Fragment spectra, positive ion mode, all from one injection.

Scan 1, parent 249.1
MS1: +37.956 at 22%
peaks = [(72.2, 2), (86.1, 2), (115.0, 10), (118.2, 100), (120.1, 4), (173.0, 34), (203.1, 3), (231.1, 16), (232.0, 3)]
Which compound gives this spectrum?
Tentative composition C10H21N2O3S+. The call may need more than this one scan. RT = 7.0 min CE 35.

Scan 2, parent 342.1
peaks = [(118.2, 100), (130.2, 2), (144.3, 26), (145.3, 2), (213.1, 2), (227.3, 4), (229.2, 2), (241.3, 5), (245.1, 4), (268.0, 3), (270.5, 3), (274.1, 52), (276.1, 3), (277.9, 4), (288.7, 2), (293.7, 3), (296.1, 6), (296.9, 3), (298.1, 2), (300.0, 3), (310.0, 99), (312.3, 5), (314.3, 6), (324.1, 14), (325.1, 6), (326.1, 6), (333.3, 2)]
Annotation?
Tentative composition C12H24NO10+. The call may need more than this one scan. RT = 7.0 min CE 35.

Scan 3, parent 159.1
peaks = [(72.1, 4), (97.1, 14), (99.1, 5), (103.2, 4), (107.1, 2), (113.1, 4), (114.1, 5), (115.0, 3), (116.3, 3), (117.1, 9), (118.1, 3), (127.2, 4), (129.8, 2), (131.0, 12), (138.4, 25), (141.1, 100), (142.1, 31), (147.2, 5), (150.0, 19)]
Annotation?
Tentative composition C7H15N2O2+. The call may need more than this one scan. RT = 8.7 min CE 35.

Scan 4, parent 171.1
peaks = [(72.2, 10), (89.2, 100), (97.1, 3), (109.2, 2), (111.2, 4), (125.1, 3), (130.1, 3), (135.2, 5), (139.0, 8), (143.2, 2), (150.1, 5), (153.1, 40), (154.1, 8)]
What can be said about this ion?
Tentative composition C7H11N2O3+. The call may need more than this one scan. RT = 9.3 min CE 35.

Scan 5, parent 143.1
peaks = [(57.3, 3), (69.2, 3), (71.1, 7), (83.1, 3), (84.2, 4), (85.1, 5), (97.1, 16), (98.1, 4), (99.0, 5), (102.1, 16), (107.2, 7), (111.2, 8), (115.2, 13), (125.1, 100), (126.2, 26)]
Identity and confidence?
Tentative composition C7H15N2O+. The call may need more than this one scan. RT = 11.0 min CE 35.

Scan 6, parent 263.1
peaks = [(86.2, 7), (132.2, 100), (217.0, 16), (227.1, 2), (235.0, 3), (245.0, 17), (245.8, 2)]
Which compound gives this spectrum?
Tentative composition C11H23N2O3S+. The call may need more than this one scan. RT = 12.3 min CE 35.

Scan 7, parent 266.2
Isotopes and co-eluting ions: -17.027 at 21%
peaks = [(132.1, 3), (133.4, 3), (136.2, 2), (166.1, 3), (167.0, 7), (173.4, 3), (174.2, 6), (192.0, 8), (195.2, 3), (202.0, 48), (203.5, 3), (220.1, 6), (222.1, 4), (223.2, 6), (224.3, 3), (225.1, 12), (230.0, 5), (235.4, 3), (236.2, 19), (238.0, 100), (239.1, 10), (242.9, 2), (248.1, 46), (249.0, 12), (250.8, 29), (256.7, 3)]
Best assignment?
Tentative composition C13H32NO4+. The call may need more than this one scan. RT = 12.4 min CE 35.

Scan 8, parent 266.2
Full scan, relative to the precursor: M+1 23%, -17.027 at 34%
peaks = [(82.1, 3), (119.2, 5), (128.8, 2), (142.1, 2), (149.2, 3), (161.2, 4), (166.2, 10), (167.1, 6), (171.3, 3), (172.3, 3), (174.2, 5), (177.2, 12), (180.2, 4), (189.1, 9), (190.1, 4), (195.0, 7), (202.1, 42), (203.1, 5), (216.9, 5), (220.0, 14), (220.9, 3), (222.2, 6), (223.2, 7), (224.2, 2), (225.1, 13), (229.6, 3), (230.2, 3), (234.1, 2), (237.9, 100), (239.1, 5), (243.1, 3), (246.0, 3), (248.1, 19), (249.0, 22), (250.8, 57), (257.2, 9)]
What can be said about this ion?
Tentative composition C13H32NO4+. The call may need more than this one scan. RT = 13.2 min CE 35.

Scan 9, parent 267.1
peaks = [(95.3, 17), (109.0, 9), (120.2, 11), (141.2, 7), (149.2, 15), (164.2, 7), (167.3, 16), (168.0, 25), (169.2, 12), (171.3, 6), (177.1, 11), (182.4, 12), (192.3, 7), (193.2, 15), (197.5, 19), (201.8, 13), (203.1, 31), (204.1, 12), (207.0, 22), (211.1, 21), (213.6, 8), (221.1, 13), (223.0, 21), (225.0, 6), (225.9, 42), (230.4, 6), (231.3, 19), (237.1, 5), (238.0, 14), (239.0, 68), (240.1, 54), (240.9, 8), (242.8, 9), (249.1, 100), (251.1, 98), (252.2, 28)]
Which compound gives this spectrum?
Tentative composition C12H15N2O5+. The call may need more than this one scan. RT = 14.2 min CE 35.

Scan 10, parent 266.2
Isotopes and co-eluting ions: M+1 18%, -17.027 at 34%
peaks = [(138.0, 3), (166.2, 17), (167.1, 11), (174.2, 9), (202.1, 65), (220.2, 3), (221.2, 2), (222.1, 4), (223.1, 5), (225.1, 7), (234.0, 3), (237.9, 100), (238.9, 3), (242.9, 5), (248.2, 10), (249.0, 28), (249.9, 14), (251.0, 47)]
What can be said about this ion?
Tentative composition C13H32NO4+. The call may need more than this one scan. RT = 15.9 min CE 35.

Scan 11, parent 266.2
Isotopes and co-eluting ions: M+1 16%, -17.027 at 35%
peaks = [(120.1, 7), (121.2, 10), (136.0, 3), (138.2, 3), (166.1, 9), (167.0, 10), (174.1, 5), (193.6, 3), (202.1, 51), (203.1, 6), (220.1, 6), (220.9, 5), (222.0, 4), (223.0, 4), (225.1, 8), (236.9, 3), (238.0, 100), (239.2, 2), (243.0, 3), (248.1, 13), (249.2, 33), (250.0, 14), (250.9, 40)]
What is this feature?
Tentative composition C13H32NO4+. The call may need more than this one scan. RT = 17.8 min CE 35.

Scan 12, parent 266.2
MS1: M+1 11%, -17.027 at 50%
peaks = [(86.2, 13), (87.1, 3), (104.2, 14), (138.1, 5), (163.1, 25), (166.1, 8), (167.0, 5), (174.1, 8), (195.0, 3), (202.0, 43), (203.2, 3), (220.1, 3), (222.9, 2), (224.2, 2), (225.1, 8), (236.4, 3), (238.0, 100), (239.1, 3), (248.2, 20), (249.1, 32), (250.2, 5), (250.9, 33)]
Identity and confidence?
Tentative composition C13H32NO4+. The call may need more than this one scan. RT = 19.9 min CE 35.

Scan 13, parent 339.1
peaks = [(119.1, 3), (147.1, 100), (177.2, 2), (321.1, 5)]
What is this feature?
Tentative composition C16H19O8+. The call may need more than this one scan. RT = 20.2 min CE 35.

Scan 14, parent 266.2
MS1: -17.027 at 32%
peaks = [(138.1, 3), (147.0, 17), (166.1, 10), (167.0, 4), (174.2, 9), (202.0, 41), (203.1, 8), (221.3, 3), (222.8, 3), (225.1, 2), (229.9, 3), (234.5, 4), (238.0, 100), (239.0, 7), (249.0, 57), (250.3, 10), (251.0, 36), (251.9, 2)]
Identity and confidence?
Tentative composition C13H32NO4+. The call may need more than this one scan. RT = 20.3 min CE 35.

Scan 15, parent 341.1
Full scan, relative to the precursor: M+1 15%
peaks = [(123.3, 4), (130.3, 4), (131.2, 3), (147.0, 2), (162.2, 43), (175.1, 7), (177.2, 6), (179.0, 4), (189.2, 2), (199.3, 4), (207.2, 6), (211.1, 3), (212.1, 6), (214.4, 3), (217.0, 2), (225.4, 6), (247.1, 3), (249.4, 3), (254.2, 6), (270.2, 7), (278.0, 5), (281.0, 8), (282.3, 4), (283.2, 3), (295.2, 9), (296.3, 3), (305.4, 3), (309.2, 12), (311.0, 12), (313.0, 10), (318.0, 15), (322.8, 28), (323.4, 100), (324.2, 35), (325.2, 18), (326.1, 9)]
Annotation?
Tentative composition C15H21N2O7+. The call may need more than this one scan. RT = 20.5 min CE 35.

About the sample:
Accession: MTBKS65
